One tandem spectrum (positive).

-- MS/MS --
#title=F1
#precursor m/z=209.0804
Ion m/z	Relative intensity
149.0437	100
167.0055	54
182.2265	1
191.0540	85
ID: Ion formula C11H13O4+; adduct and structure open. This scan alone may not settle the call. Some main peaks are unassigned, so the spectrum may be mixed. Elutes at 1874 s.

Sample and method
Acquired on: LTQ Velos ETD
Method: LC-MS/MS lipidomics positive mode
Run type: pooled QC
Data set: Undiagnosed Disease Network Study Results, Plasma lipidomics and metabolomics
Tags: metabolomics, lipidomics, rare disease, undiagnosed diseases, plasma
